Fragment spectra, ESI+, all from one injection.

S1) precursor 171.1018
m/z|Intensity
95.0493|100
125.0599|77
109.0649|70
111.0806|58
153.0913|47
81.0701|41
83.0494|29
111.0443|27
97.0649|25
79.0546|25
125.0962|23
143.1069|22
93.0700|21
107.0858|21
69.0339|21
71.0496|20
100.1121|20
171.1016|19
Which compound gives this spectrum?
Likely formula C9H14O3 ([M+H]+, ion C9H15O3+). RT 0.4 min.
Peak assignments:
69.0339 C4H5O+ (loss of C5H10O2)
71.0496 C4H7O+ (loss of C5H8O2)
79.0546 C6H7+ (loss of C3H8O3)
81.0701 C6H9+ (loss of C3H6O3)
83.0494 C5H7O+ (loss of C4H8O2)
93.0700 C7H9+ (loss of C2H6O3)
95.0493 C6H7O+ (loss of C3H8O2)
97.0649 C6H9O+ (loss of C3H6O2)
107.0858 C8H11+ (loss of CH2O2 + H2O)
109.0649 C7H9O+ (loss of C2H6O2)
111.0443 C6H7O2+ (loss of C3H8O)
111.0806 C7H11O+ (loss of C2H4O2)
125.0599 C7H9O2+ (loss of C2H6O)
125.0962 C8H13O+ (loss of CH2O2)
143.1069 C8H15O2+ (loss of CO)
153.0913 C9H13O2+ (loss of H2O)
171.1016 C9H15O3+ precursor

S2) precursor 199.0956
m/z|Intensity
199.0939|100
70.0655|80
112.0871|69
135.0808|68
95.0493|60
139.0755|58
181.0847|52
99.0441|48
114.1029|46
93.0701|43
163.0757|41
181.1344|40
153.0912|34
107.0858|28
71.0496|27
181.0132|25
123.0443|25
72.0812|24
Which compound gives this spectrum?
Losses from the precursor: H2O to 181.0847, 2 H2O to 163.0757, CH2O2 to 153.0912, C2H4O2 to 139.0755. Low-mass fragments fit 153.0912 C9H13O2+, 139.0755 C8H11O2+, 135.0808 C9H11O+, 123.0443 C7H7O2+, 107.0858 C8H11+, 99.0441 C5H7O2+, 95.0493 C6H7O+, 93.0701 C7H9+, 71.0496 C4H7O+, 70.0655 C4H8N+. Commonly read as 70.0655 (proline immonium), though other structures fit. RT 0.4 min.

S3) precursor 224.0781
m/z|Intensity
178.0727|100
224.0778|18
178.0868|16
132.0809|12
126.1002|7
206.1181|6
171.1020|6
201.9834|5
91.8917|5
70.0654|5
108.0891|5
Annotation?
Losses from the precursor: CH2O2 to 178.0727. Low-mass fragments fit 132.0809 C9H10N+. RT 0.5 min.

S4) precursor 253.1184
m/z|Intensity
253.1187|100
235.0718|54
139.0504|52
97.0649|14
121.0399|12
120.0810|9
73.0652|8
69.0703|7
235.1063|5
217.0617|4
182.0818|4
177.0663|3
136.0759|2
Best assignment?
Likely formula C12H16N2O4 ([M+H]+, ion C12H17N2O4+). RT 0.5 min.
Peak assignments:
69.0703 C5H9+ (loss of C7H8N2O4)
73.0652 C4H9O+ (loss of C8H8N2O3)
97.0649 C6H9O+ (loss of C6H8N2O3)
120.0810 C8H10N+ (loss of C4H7NO4)
121.0399 C6H5N2O+ (loss of C6H12O3)
136.0759 C8H10NO+ (loss of C4H7NO3)
139.0504 C6H7N2O2+ (loss of C6H10O2)
177.0663 C9H9N2O2+ (loss of C3H8O2)
182.0818 C9H12NO3+ (loss of C3H5NO)
253.1187 C12H17N2O4+ precursor

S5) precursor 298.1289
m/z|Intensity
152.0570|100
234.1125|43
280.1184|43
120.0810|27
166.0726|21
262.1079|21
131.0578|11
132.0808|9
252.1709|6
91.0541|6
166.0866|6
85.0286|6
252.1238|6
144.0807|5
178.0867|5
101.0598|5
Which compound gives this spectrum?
Likely formula C14H19NO6 ([M+H]+, ion C14H20NO6+). Likely class: Carboxylic acids and derivatives. RT 0.5 min.
Peak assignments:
85.0286 C4H5O2+
91.0541 C7H7+
101.0598 C5H9O2+ (loss of C9H11NO4)
120.0810 C8H10N+ (loss of C6H10O6)
132.0808 C9H10N+ (loss of C5H10O6)
144.0807 C10H10N+ (loss of C4H10O6)
166.0866 C9H12NO2+ (loss of C5H8O4)
178.0867 C10H12NO2+ (loss of C4H8O4)
234.1125 C13H16NO3+ (loss of CH2O2 + H2O)
252.1238 C13H18NO4+ (loss of CH2O2)
262.1079 C14H16NO4+ (loss of 2 H2O)
280.1184 C14H18NO5+ (loss of H2O)
Candidates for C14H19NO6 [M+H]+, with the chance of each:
O=C(O)C(Cc1ccccc1)NCC1(O)OCC(O)C1O: 0.24
O=C(O)C(Cc1ccccc1)NCC(=O)C(O)C(O)CO: 0.19
other: 0.57

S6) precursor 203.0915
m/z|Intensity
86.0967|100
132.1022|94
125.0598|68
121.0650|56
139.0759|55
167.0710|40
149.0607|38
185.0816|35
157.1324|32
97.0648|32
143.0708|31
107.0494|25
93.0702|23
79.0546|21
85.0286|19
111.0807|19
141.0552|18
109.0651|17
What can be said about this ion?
Losses from the precursor: H2O to 185.0816, 2 H2O to 167.0710, 3 H2O to 149.0607, CH2O2 + H2O to 139.0759. Low-mass fragments fit 143.0708 C7H11O3+, 141.0552 C7H9O3+, 139.0759 C8H11O2+, 125.0598 C7H9O2+, 111.0807 C7H11O+, 109.0651 C7H9O+, 97.0648 C6H9O+, 93.0702 C7H9+, 85.0286 C4H5O2+, 79.0546 C6H7+. RT 0.5 min.

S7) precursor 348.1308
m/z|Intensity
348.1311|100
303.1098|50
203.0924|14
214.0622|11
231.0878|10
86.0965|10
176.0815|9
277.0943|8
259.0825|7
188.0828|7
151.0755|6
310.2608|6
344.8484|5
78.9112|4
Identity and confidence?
Best ion formula, uncertain: C15H18N5O5+. RT 0.5 min.
Peak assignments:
86.0965 C5H12N+
151.0755 C9H11O2+ (loss of C6H7N5O3)
176.0815 C9H10N3O+ (loss of C6H8N2O4)
188.0828 C10H10N3O+ (loss of C5H8N2O4)
214.0622 C11H8N3O2+ (loss of C4H10N2O3)
231.0878 C11H11N4O2+ (loss of C4H7NO3)
259.0825 C12H11N4O3+ (loss of C3H7NO2)
277.0943 C12H13N4O4+ (loss of C3H5NO)
303.1098 C14H15N4O4+ (loss of CH3NO)
348.1311 C15H18N5O5+ precursor

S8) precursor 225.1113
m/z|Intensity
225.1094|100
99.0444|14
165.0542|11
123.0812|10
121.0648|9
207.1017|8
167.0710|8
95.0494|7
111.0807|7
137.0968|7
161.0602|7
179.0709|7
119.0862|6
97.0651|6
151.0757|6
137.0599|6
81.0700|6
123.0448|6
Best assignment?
Losses from the precursor: H2O to 207.1017. Low-mass fragments fit 167.0710 C9H11O3+, 151.0757 C9H11O2+, 137.0599 C8H9O2+, 121.0648 C8H9O+, 111.0807 C7H11O+, 99.0444 C5H7O2+, 97.0651 C6H9O+, 95.0494 C6H7O+, 81.0700 C6H9+. RT 0.5 min.

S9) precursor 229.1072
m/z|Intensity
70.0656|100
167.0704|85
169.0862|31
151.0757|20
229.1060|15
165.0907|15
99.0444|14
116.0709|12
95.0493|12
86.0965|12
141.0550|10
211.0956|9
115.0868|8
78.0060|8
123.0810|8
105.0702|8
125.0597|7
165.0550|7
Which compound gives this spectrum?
Losses from the precursor: C2H4O2 to 169.0862, CH2O2 + H2O to 165.0907. Low-mass fragments fit 169.0862 C9H13O3+, 167.0704 C9H11O3+, 151.0757 C9H11O2+, 141.0550 C7H9O3+, 125.0597 C7H9O2+, 105.0702 C8H9+, 99.0444 C5H7O2+, 95.0493 C6H7O+, 86.0965 C5H12N+, 70.0656 C4H8N+. Commonly read as 70.0656 (proline immonium), though other structures fit. RT 0.5 min.

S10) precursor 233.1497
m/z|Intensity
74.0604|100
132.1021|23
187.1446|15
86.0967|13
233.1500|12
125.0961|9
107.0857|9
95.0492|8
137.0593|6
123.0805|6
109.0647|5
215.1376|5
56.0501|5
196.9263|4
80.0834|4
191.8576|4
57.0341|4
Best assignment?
Likely formula C10H20N2O4 ([M+H]+, ion C10H21N2O4+). Likely class: Carboxylic acids and derivatives. RT 0.5 min.
Peak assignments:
56.0501 C3H6N+ (loss of C7H15NO4)
57.0341 C3H5O+ (loss of C7H16N2O3)
74.0604 C3H8NO+ (loss of C7H13NO3)
86.0967 C5H12N+ (loss of C5H9NO4)
95.0492 C6H7O+ (loss of C4H14N2O3)
107.0857 C8H11+ (loss of C2H10N2O4)
109.0647 C7H9O+ (loss of C3H12N2O3)
125.0961 C8H13O+ (loss of C2H8N2O3)
132.1021 C6H14NO2+ (loss of C4H7NO2)
137.0593 C8H9O2+ (loss of C2H12N2O2)
187.1446 C9H19N2O2+ (loss of CH2O2)
233.1500 C10H21N2O4+ precursor
Candidates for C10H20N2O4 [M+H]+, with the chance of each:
Threonylleucine, CC(C)CC(NC(=O)C(N)C(C)O)C(=O)O: 0.30
Thr-Ile, CCC(C)C(NC(=O)C(N)C(C)O)C(=O)O: 0.10
other: 0.60

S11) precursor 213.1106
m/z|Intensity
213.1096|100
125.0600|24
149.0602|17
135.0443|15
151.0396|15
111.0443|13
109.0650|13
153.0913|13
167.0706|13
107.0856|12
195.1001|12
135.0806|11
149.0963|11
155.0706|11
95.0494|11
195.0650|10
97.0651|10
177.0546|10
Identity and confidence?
Losses from the precursor: H2O to 195.1001. Low-mass fragments fit 167.0706 C9H11O3+, 155.0706 C8H11O3+, 153.0913 C9H13O2+, 149.0963 C10H13O+, 135.0806 C9H11O+, 125.0600 C7H9O2+, 111.0443 C6H7O2+, 109.0650 C7H9O+, 107.0856 C8H11+, 97.0651 C6H9O+, 95.0494 C6H7O+. RT 0.5 min.

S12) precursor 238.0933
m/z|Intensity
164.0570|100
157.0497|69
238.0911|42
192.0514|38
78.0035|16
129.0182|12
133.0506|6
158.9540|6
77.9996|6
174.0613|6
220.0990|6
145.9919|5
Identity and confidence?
Likely formula C9H11N5O3 ([M+H]+, ion C9H12N5O3+). A better scan would help confirm this. RT 0.6 min.
Peak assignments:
133.0506 C6H5N4+ (loss of C3H7NO3)
164.0570 C6H6N5O+ (loss of C3H6O2)
192.0514 C7H6N5O2+ (loss of C2H6O)
238.0911 C9H12N5O3+ precursor
Candidates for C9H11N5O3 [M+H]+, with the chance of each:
Biopterin, CC(O)C(O)c1cnc2[nH]c(=N)nc(O)c2n1: 0.27
other: 0.73

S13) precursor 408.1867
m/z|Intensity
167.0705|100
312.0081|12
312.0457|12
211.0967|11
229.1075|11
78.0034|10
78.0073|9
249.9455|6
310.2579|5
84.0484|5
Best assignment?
Likely formula C17H26O10 ([M+NH4]+, ion C17H30NO10+). A better scan would help confirm this. RT 0.6 min.
Peak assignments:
167.0705 C9H11O3+
211.0967 C11H15O4+ (loss of C6H15NO6)
229.1075 C11H17O5+ (loss of C6H13NO5)
Candidates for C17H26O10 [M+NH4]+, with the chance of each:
COc1cc(CC(O)CO)cc(OC)c1OC1OC(CO)C(O)C(O)C1O: 0.47
Todatriol glucoside, COc1cc(CC(O)COC2OC(CO)C(O)C(O)C2O)cc(O)c1OC: 0.09
COc1cc(CC(O)COC2OC(CO)C(O)C(O)C2O)cc(OC)c1O: 0.06
other: 0.38

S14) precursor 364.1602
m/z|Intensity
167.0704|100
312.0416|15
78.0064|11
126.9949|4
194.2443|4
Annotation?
Best ion formula, uncertain: C15H26NO9+. RT 0.6 min.
Peak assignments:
167.0704 C9H11O3+ (loss of C6H15NO6)

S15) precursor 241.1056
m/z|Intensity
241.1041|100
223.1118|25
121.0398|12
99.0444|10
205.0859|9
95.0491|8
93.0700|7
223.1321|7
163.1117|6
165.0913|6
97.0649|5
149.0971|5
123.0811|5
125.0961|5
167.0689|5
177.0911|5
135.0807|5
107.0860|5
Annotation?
Low-mass fragments fit 165.0913 C10H13O2+, 163.1117 C11H15O+, 135.0807 C9H11O+, 125.0961 C8H13O+, 107.0860 C8H11+, 99.0444 C5H7O2+, 97.0649 C6H9O+, 95.0491 C6H7O+, 93.0700 C7H9+. RT 0.6 min.

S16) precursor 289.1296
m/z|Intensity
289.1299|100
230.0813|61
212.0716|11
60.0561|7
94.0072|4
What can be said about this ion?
Likely formula C14H16N4O3 ([M+H]+, ion C14H17N4O3+). A better scan would help confirm this. RT 0.6 min.
Peak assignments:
212.0716 C13H10NO2+ (loss of CH7N3O)
230.0813 C13H12NO3+ (loss of CH5N3)
289.1299 C14H17N4O3+ precursor

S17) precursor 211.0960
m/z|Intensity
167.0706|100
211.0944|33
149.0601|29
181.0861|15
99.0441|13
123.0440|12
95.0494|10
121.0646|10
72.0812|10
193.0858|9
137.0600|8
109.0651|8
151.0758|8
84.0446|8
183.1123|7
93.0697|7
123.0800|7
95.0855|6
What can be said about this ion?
Best ion formula, uncertain: C11H15O4+. May be an in-source fragment. RT 0.6 min.
Peak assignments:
93.0697 C7H9+ (loss of C4H6O4)
95.0494 C6H7O+ (loss of C5H8O3)
95.0855 C7H11+ (loss of C4H4O4)
99.0441 C5H7O2+ (loss of C6H8O2)
109.0651 C7H9O+ (loss of C4H6O3)
121.0646 C8H9O+ (loss of C3H6O3)
123.0440 C7H7O2+ (loss of C4H8O2)
137.0600 C8H9O2+ (loss of C3H6O2)
149.0601 C9H9O2+ (loss of C2H6O2)
151.0758 C9H11O2+ (loss of C2H4O2)
167.0706 C9H11O3+ (loss of C2H4O)
181.0861 C10H13O3+ (loss of CH2O)
193.0858 C11H13O3+ (loss of H2O)
211.0944 C11H15O4+ precursor

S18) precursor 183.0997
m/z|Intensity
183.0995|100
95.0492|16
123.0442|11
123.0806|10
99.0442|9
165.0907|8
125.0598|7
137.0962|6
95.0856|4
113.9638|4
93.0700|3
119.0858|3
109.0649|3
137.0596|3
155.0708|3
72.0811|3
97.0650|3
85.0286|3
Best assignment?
Best ion formula, uncertain: C6H11N6O+. A better scan would help confirm this. RT 0.7 min.

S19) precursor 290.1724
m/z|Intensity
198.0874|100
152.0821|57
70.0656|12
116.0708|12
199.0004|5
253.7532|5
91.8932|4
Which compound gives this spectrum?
Low-mass fragments fit 116.0708 C5H10NO2+, 70.0656 C4H8N+. RT 0.7 min.

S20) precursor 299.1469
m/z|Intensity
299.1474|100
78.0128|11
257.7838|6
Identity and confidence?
Best ion formula, uncertain: C13H24NaO6+. A better scan would help confirm this. RT 0.7 min.

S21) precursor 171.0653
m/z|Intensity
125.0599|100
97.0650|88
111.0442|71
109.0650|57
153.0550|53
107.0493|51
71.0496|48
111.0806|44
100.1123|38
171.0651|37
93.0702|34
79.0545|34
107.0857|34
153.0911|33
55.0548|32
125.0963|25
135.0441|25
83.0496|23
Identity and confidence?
Likely formula C8H10O4 ([M+H]+, ion C8H11O4+). RT 0.8 min.
Peak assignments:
55.0548 C4H7+ (loss of C4H4O4)
71.0496 C4H7O+ (loss of C4H4O3)
79.0545 C6H7+ (loss of C2H4O4)
83.0496 C5H7O+ (loss of C3H4O3)
93.0702 C7H9+ (loss of CH2O4)
97.0650 C6H9O+ (loss of C2H2O3)
107.0493 C7H7O+ (loss of CH2O2 + H2O)
109.0650 C7H9O+ (loss of CH2O3)
111.0442 C6H7O2+ (loss of C2H4O2)
125.0599 C7H9O2+ (loss of CH2O2)
135.0441 C8H7O2+ (loss of 2 H2O)
153.0550 C8H9O3+ (loss of H2O)
171.0651 C8H11O4+ precursor
Candidates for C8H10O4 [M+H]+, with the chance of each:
3,4-dihydroxyphenylglycol, OCC(O)c1ccc(O)c(O)c1: 0.07
1,6-dihydroxy-2-methylcyclohexa-2,4-dienecarboxylic acid, CC1=CC=CC(O)C1(O)C(=O)O: 0.03
other: 0.90

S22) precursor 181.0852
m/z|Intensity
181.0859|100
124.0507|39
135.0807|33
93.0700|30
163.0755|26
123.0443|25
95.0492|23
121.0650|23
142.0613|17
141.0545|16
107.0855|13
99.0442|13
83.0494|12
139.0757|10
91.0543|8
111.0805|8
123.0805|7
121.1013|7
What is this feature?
Best ion formula, uncertain: C10H13O3+. RT 1.0 min.
Peak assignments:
83.0494 C5H7O+ (loss of C5H6O2)
91.0543 C7H7+ (loss of C3H6O3)
93.0700 C7H9+ (loss of C3H4O3)
95.0492 C6H7O+ (loss of C4H6O2)
99.0442 C5H7O2+ (loss of C5H6O)
107.0855 C8H11+ (loss of C2H2O3)
111.0805 C7H11O+ (loss of C3H2O2)
121.0650 C8H9O+ (loss of C2H4O2)
123.0443 C7H7O2+ (loss of C3H6O)
135.0807 C9H11O+ (loss of CH2O2)
139.0757 C8H11O2+ (loss of C2H2O)
141.0545 C7H9O3+ (loss of C3H4)
163.0755 C10H11O2+ (loss of H2O)
181.0859 C10H13O3+ precursor

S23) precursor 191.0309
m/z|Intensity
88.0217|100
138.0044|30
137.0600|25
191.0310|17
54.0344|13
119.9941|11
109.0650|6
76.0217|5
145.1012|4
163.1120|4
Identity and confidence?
Likely formula C6H10N2OS2 ([M+H]+, ion C6H11N2OS2+). RT 1.0 min.
Peak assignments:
54.0344 C3H4N+ (loss of C3H7NOS2)
76.0217 C2H6NS+ (loss of C4H5NOS)
88.0217 C3H6NS+ (loss of C3H5NOS)
119.9941 C3H6NS2+ (loss of C3H5NO)
138.0044 C3H8NOS2+ (loss of C3H3N)
191.0310 C6H11N2OS2+ precursor
Candidates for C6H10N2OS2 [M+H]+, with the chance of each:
N#CCCSC(=S)NCCO (in silico): 0.05
CN(C)C(=S)S(=O)CCC#N (in silico): 0.05
other: 0.90

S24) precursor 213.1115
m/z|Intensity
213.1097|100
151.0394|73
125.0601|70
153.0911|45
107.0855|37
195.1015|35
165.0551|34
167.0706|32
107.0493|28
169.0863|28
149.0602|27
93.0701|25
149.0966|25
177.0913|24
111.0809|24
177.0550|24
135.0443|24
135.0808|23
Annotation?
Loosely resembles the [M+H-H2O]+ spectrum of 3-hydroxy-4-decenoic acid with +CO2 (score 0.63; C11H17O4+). Losses from the precursor: H2O to 195.1015, 2 H2O to 177.0913, C2H6O to 167.0706, C2H4O2 to 153.0911. Low-mass fragments fit 169.0863 C9H13O3+, 167.0706 C9H11O3+, 149.0966 C10H13O+, 135.0808 C9H11O+, 125.0601 C7H9O2+, 111.0809 C7H11O+, 107.0855 C8H11+, 107.0493 C7H7O+, 93.0701 C7H9+. RT 1.0 min.

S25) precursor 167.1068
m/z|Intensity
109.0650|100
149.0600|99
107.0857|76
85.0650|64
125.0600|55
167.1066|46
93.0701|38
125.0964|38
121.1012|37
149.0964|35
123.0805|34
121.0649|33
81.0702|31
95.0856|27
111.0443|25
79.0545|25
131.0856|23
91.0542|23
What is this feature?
Likely formula C10H14O2 ([M+H]+, ion C10H15O2+). RT 1.0 min.
Peak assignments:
79.0545 C6H7+ (loss of C4H8O2)
81.0702 C6H9+ (loss of C4H6O2)
85.0650 C5H9O+ (loss of C5H6O)
91.0542 C7H7+ (loss of C3H8O2)
93.0701 C7H9+ (loss of C3H6O2)
95.0856 C7H11+ (loss of C3H4O2)
107.0857 C8H11+ (loss of C2H4O2)
109.0650 C7H9O+ (loss of C3H6O)
111.0443 C6H7O2+ (loss of C4H8)
121.0649 C8H9O+ (loss of C2H6O)
121.1012 C9H13+ (loss of CH2O2)
125.0600 C7H9O2+ (loss of C3H6)
125.0964 C8H13O+ (loss of C2H2O)
131.0856 C10H11+ (loss of 2 H2O)
149.0964 C10H13O+ (loss of H2O)
167.1066 C10H15O2+ precursor

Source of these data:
Sample origin: Homo sapiens
MS platform: Q Exactive
Study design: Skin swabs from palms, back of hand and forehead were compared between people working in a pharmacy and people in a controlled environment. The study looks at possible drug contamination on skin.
Material: skin swab
Study: Pharm vs Control Skin study
Repository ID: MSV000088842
